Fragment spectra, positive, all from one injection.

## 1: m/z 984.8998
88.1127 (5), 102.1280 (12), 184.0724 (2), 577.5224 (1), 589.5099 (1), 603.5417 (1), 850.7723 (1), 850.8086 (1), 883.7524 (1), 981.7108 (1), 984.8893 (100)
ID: Tentative composition C63H118NO6+. Confidence 0.87. Retention time: 10.5 min.
Peak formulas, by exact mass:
- 184.0724: C9H12O4+•
- 577.5224: C37H69O4+
- 984.8893: precursor

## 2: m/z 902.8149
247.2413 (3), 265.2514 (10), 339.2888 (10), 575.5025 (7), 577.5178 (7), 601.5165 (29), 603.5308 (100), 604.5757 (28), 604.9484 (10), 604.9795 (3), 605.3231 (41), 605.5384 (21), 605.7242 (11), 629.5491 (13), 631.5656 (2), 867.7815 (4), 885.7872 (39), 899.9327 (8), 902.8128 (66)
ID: The ion is C57H108NO6+. Retention time: 10.6 min.

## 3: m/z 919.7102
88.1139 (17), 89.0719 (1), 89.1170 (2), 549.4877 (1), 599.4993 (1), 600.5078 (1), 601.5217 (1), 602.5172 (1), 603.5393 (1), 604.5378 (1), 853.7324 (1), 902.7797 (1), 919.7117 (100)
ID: Tentative composition C57H100KO6+. Another ion of the same compound would help confirm this. Retention time: 10.3 min.

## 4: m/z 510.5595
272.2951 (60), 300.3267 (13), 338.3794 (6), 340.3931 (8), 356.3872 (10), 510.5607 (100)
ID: Ion C34H72NO+, likely [M]+ of C34H72NO; structure open. Confidence 0.76. Retention time: 10.4 min.
Peak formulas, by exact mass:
- 272.2951: C17H38NO+
- 300.3267: C19H42NO+
- 338.3794: C23H48N+ (C11H24O lost)
- 340.3931: C23H50N+ (C11H22O lost)
- 356.3872: C23H50NO+ (C11H22 lost)
- 510.5607: precursor
Ranked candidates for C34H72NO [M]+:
- CCCCCCCCCCCCCCCCC[N+](CCO)(CCCC)CCCCCCCCCCC (in silico): 0.14
- none of these: 0.86

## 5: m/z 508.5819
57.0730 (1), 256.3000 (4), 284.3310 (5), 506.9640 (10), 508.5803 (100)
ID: The ion is C35H74N+. Retention time: 9.9 min.

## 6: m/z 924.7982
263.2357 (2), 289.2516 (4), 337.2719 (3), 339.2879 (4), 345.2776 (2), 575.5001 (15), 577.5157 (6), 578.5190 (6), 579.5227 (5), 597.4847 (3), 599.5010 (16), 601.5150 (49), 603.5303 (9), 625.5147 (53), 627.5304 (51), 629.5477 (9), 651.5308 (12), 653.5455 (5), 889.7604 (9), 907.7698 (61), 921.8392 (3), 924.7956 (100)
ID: The ion is C59H104NO6+. What was isolated is the M+2 isotope of that ion. Retention time: 10.3 min.

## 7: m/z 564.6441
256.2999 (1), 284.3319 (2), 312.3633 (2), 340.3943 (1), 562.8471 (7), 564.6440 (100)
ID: Tentative composition C39H82N+. Retention time: 10.7 min.

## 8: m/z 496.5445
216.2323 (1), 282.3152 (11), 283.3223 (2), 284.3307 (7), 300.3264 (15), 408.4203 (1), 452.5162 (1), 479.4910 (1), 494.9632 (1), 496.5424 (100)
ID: Ion C33H70NO+, likely [M]+ of C33H70NO; structure open. Confidence 0.86. Retention time: 10.1 min.
Peak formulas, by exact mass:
- 282.3152: C19H40N+
- 284.3307: C19H42N+
- 300.3264: C19H42NO+ (C14H28 lost)
- 496.5424: precursor
Ranked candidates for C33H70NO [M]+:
- CCCCCCCCCCCCCCCC[N+](C)(CCO)CCCCCCCCCCCCCC (in silico): 0.15
- 3-hydroxybutyl-methyl-di(tetradecyl)azanium, CCCCCCCCCCCCCC[N+](C)(CCCCCCCCCCCCCC)CCC(C)O: 0.05
- CCCCCCCCCCCCCCCC[N+](C)(CCCCCCCCCCCCCC)C(C)O (in silico): 0.04
- none of these: 0.76

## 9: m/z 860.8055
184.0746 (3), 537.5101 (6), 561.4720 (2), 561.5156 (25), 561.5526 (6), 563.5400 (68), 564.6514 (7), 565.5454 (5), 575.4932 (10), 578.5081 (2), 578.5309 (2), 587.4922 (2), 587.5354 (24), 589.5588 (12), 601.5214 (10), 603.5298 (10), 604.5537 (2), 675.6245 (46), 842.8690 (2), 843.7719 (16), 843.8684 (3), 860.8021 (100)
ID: Tentative composition C55H106NO5+. This scan alone may not settle the call. Confidence 0.76. Retention time: 10.8 min.
Peak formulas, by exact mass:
- 561.5156: C36H67NO3+•
- 563.5400: C37H71O3+
- 575.4932: C36H65NO4+•
- 589.5588: C39H73O3+
- 860.8021: precursor

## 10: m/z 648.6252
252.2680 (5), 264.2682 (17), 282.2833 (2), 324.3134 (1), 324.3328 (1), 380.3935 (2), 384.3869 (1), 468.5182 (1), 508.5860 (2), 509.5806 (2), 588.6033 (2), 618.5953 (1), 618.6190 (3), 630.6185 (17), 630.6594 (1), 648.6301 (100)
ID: Precursor loses H2O to 630.6185, CH2O to 618.6190, C2H4O2 to 588.6033. Candidate ion formulas, none certain: C42H82NO3+ 0.87. The first would be C42H81NO3 as [M+H]+. If C42H82NO3+: assigned ions: 630.6185 C42H80NO2+, 618.6190 C41H80NO2+, 264.2682 C18H34N+, 252.2680 C17H34N+. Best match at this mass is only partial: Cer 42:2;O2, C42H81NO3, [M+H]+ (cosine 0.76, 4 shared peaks). Retention time: 10.0 min.

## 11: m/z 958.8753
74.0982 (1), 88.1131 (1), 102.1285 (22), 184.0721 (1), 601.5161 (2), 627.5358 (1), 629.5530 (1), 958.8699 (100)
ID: Low-mass fragments fit 102.1285 C6H16N+, 88.1131 C5H14N+. No formula scored well. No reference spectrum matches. Retention time: 10.4 min.

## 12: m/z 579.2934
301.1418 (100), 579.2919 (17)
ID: Tentative composition C32H44NaO8+. This scan alone may not settle the call. Confidence 0.88. Retention time: 11.0 min.
Peak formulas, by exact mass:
- 301.1418: C16H22NaO4+
- 579.2919: precursor

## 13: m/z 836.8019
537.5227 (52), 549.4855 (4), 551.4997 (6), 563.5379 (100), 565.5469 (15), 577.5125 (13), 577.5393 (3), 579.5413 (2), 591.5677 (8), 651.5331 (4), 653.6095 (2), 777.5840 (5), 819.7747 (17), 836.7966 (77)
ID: Precursor loses NH3 to 819.7747. No formula scored well. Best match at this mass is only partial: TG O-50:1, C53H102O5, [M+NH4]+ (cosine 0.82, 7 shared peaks). Retention time: 11.0 min.

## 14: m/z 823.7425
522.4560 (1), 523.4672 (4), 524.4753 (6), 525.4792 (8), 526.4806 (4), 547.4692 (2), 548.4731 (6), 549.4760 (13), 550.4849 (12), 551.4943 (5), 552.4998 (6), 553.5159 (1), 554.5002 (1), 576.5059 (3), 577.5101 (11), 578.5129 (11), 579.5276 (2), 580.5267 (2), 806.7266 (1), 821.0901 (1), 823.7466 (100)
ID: Tentative composition C50H99N2O6+. Confidence 0.58. Retention time: 10.2 min.
Peak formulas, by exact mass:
- 526.4806: C32H64NO4+
- 547.4692: C30H63N2O6+
- 549.4760: C34H63NO4+•
- 550.4849: C34H64NO4+
- 552.4998: C34H66NO4+
- 577.5101: C36H67NO4+•
- 578.5129: C36H68NO4+
- 806.7266: C50H96NO6+ (NH3 lost)
- 823.7466: precursor

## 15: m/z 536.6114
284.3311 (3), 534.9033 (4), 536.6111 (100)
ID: Ion C37H78N+, likely [M]+ of C37H78N; structure open. Retention time: 10.3 min.

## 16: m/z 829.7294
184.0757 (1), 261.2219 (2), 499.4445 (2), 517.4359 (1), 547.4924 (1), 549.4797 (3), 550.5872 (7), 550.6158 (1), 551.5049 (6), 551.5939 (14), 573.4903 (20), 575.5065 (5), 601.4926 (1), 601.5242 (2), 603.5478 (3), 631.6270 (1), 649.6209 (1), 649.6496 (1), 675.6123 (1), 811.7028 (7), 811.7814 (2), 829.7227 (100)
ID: Tentative composition C53H97O6+. Retention time: 10.2 min.

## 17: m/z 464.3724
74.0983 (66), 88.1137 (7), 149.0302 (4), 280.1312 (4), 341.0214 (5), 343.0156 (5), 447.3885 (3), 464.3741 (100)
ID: Tentative composition C28H50NO4+. This scan alone may not settle the call. Retention time: 10.9 min.

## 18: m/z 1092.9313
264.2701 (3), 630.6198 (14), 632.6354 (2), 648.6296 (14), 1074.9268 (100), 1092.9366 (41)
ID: Ion C66H126NO10+, likely [M+H]+ of C66H125NO10; structure open. Confidence 0.99. Retention time: 10.0 min.
Peak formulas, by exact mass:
- 630.6198: C42H80NO2+
- 648.6296: C42H82NO3+
- 1074.9268: C66H124NO9+ (H2O lost)
- 1092.9366: precursor
Ranked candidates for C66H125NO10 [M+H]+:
- CCCCCCC=CCCCCCCCCCC(=O)OC1C(OCC(NC(=O)C(O)CCCCCCCCCCCCCCCCCCCCCC)C(O)C=CCCCCCCCCCCCCC)OC(CO)C(O)C1O: 0.15
- none of these: 0.85

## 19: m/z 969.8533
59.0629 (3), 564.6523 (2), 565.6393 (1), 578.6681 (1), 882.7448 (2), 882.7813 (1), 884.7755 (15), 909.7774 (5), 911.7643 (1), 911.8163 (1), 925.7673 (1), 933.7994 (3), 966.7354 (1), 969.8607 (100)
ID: Tentative composition C61H113N2O6+. Another ion of the same compound would help confirm this. Confidence 0.69. Retention time: 10.7 min.
Peak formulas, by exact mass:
- 565.6393: C38H81N2+
- 884.7755: C56H102NO6+ (C5H11N lost)
- 909.7774: C58H103NO6+•
- 911.8163: C58H107N2O5+ (C3H6O lost)
- 969.8607: precursor

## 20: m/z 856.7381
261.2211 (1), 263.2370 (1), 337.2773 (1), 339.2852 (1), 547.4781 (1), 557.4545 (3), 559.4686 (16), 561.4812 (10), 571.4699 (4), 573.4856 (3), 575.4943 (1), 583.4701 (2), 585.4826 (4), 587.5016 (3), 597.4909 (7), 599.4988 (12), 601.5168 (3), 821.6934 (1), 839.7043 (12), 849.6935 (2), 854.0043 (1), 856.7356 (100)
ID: The ion is C54H98NO6+. Retention time: 9.9 min.

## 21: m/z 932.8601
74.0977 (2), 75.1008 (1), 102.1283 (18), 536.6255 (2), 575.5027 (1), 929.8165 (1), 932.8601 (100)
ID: Tentative composition C59H114NO6+. Confidence 0.80. Retention time: 10.4 min.

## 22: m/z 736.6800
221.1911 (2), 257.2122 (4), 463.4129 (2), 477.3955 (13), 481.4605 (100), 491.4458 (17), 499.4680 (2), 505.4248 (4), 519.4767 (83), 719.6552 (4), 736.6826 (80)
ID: Tentative composition C46H90NO5+. Retention time: 9.8 min.
Peak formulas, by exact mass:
- 257.2122: C15H29O3+
- 481.4605: C31H61O3+
- 491.4458: C32H59O3+
- 519.4767: C34H63O3+
- 719.6552: C46H87O5+ (NH3 lost)
- 736.6826: precursor

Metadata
Source: Mus musculus
Sample metadata: material: dorsal root ganglia; time: 24 weeks of age; treatment: high-fat diet plus streptozotocin; strain: C57BL/6
Data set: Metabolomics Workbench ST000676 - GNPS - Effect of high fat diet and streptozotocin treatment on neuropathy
